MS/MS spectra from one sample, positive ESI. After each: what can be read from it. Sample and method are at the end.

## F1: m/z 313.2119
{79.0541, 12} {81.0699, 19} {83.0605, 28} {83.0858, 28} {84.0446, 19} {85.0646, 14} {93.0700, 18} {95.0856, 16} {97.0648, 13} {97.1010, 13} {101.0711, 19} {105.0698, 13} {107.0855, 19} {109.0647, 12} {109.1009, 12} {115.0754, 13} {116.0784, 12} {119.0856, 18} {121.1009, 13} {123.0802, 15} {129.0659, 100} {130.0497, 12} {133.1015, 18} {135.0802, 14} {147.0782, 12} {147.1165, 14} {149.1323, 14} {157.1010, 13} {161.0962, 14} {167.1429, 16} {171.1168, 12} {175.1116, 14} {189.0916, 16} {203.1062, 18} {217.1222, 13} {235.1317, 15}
By mass alone: 149.1323 C11H17+, 147.1165 C11H15+, 133.1015 C10H13+, 130.0497 C5H8NO3+, 129.0659 C5H9N2O2+, 121.1009 C9H13+, 119.0856 C9H11+, 115.0754 C6H11O2+, 109.1009 C8H13+, 107.0855 C8H11+, 105.0698 C8H9+, 101.0711 C4H9N2O+, 97.1010 C7H13+, 97.0648 C6H9O+, 95.0856 C7H11+, 93.0700 C7H9+, 84.0446 C4H6NO+, 83.0858 C6H11+, 83.0605 C4H7N2+, 81.0699 C6H9+, 79.0541 C6H7+. Possible markers: 84.0446 (glutamate or glutamine fragment). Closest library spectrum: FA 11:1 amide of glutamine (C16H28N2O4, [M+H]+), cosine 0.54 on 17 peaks; too weak to name it. RT = 491 s

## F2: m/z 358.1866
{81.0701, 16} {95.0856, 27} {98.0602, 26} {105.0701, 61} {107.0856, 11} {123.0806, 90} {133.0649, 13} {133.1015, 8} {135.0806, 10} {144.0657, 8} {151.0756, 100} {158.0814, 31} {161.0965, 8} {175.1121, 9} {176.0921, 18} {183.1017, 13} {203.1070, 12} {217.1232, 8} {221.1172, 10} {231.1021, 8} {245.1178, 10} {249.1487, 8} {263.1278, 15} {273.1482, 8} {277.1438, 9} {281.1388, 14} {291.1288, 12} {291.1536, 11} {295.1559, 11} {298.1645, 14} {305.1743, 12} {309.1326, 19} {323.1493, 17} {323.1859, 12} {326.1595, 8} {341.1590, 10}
By mass alone: 158.0814 C7H12NO3+, 144.0657 C6H10NO3+, 135.0806 C9H11O+, 133.1015 C10H13+, 123.0806 C8H11O+, 107.0856 C8H11+, 105.0701 C8H9+, 98.0602 C5H8NO+, 95.0856 C7H11+, 81.0701 C6H9+. RT = 440 s

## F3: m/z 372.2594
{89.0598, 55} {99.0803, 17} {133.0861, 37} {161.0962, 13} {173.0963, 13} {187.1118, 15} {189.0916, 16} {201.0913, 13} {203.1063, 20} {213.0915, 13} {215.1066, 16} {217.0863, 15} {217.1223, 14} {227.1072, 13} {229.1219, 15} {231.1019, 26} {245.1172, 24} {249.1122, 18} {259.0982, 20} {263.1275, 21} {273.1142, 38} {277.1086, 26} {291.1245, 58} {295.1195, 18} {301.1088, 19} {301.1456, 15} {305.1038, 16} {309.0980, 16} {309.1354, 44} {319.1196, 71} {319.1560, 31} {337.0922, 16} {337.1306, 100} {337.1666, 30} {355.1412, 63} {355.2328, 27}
By mass alone: 133.0861 C6H13O3+, 89.0598 C4H9O2+. Possible markers: 133.0861 (polyethylene glycol unit), 89.0598 (polyethylene glycol unit). RT = 250 s

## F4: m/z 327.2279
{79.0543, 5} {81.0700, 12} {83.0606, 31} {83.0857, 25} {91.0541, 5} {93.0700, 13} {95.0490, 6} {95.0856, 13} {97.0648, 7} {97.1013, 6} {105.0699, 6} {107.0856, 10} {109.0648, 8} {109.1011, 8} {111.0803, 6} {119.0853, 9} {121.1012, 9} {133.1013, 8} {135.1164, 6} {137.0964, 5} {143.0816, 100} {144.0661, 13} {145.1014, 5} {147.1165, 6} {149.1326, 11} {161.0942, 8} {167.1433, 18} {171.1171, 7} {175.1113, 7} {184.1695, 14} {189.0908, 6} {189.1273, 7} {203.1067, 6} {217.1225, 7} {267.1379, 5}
By mass alone: 167.1433 C11H19O+, 149.1326 C11H17+, 147.1165 C11H15+, 145.1014 C11H13+, 144.0661 C6H10NO3+, 143.0816 C6H11N2O2+, 137.0964 C9H13O+, 135.1164 C10H15+, 133.1013 C10H13+, 121.1012 C9H13+, 119.0853 C9H11+, 109.1011 C8H13+, 109.0648 C7H9O+, 107.0856 C8H11+, 105.0699 C8H9+, 97.1013 C7H13+, 97.0648 C6H9O+, 95.0856 C7H11+, 93.0700 C7H9+, 91.0541 C7H7+, 83.0857 C6H11+, 83.0606 C4H7N2+, 81.0700 C6H9+, 79.0543 C6H7+. RT = 545 s

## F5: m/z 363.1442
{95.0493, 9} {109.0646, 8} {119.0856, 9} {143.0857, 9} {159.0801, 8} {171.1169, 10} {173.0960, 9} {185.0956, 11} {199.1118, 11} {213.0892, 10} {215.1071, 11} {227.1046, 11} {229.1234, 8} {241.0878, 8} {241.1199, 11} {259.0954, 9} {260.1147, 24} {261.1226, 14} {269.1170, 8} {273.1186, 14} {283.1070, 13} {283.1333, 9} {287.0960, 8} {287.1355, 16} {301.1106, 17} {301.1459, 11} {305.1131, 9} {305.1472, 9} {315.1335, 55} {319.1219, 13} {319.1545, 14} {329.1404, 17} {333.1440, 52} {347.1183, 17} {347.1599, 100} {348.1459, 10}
By mass alone: 171.1169 C13H15+, 143.0857 C11H11+, 119.0856 C9H11+, 95.0493 C6H7O+. RT = 243 s

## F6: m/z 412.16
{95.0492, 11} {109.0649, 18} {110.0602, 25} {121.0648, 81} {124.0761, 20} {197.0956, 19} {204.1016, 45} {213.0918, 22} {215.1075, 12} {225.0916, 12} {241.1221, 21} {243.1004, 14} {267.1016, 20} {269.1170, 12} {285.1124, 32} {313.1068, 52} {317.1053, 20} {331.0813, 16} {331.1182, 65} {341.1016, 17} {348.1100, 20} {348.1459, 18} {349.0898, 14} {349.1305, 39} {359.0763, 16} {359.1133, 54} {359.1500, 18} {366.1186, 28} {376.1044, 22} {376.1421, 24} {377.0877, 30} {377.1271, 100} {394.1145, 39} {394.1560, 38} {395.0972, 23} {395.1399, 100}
By mass alone: 124.0761 C7H10NO+, 121.0648 C8H9O+, 110.0602 C6H8NO+, 109.0649 C7H9O+, 95.0492 C6H7O+. RT = 178 s

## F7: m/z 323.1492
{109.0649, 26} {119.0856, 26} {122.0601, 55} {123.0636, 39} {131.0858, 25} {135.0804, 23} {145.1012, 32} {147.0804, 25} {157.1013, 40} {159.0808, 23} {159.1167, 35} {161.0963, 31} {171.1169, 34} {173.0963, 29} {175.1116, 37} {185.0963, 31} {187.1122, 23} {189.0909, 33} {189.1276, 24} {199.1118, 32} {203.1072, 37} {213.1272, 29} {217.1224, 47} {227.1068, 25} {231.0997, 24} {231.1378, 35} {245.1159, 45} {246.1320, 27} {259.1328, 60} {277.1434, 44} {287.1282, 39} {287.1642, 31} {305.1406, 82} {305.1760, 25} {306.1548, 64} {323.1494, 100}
By mass alone: 171.1169 C13H15+, 159.1167 C12H15+, 157.1013 C12H13+, 145.1012 C11H13+, 131.0858 C10H11+, 122.0601 C7H8NO+, 119.0856 C9H11+, 109.0649 C7H9O+. RT = 332 s

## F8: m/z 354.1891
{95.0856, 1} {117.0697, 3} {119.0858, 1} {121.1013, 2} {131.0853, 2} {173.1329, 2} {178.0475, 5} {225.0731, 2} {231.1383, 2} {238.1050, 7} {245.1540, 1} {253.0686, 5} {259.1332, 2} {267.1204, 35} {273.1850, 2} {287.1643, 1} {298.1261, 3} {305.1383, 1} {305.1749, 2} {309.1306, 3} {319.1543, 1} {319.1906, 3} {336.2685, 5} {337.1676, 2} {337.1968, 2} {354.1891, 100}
By mass alone: 131.0853 C10H11+, 117.0697 C9H9+. RT = 541 s

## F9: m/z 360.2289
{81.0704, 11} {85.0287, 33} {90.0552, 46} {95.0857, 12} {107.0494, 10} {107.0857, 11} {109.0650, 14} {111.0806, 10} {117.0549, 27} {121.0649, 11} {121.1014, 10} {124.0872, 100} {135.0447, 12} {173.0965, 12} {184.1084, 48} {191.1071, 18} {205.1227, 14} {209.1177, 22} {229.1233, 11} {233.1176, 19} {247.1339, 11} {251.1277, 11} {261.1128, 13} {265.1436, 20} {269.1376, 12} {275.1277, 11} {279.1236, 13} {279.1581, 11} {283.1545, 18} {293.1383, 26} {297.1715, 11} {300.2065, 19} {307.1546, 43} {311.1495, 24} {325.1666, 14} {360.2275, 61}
By mass alone: 121.1014 C9H13+, 121.0649 C8H9O+, 117.0549 C5H9O3+, 111.0806 C7H11O+, 109.0650 C7H9O+, 107.0857 C8H11+, 107.0494 C7H7O+, 95.0857 C7H11+, 90.0552 C3H8NO2+, 85.0287 C4H5O2+, 81.0704 C6H9+. RT = 443 s

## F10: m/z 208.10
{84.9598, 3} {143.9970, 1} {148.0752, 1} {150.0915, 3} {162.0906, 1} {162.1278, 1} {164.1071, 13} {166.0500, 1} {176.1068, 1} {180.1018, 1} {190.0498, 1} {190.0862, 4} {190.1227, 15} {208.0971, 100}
Not annotated. RT = 229 s

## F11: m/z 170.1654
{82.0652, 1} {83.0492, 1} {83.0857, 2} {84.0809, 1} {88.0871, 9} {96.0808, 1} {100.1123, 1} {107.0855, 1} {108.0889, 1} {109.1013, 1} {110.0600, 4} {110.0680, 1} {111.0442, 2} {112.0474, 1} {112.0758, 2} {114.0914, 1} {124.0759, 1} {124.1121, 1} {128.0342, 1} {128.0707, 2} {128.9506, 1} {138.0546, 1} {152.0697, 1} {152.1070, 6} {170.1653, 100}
By mass alone: 124.1121 C8H14N+, 109.1013 C8H13+, 100.1123 C6H14N+, 96.0808 C6H10N+, 88.0871 C3H10N3+, 84.0809 C5H10N+, 83.0857 C6H11+, 82.0652 C5H8N+. RT = 210 s

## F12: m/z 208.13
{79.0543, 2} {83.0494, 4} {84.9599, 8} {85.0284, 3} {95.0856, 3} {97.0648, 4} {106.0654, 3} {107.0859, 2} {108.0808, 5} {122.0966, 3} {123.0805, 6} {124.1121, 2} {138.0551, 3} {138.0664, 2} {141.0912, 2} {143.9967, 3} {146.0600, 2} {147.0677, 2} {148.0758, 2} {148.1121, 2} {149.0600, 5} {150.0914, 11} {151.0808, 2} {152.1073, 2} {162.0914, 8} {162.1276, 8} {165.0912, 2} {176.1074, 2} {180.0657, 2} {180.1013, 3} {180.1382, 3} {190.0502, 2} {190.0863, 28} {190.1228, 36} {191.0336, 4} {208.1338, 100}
By mass alone: 150.0914 C9H12NO+, 141.0912 C8H13O2+, 124.1121 C8H14N+, 97.0648 C6H9O+, 95.0856 C7H11+, 85.0284 C4H5O2+, 83.0494 C5H7O+. RT = 160 s

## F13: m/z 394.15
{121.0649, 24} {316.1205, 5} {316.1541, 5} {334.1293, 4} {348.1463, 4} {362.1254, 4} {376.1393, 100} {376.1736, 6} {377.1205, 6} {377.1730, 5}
By mass alone: 121.0649 C8H9O+. RT = 245 s

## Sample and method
Source given for the study: environmental samples
Mass spectrometer: Q Exactive
Preparation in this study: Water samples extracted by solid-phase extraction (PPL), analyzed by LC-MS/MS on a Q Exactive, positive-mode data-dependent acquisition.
Setting: coral reef, Moorea
Extract: solid-phase extraction (PPL)
Material: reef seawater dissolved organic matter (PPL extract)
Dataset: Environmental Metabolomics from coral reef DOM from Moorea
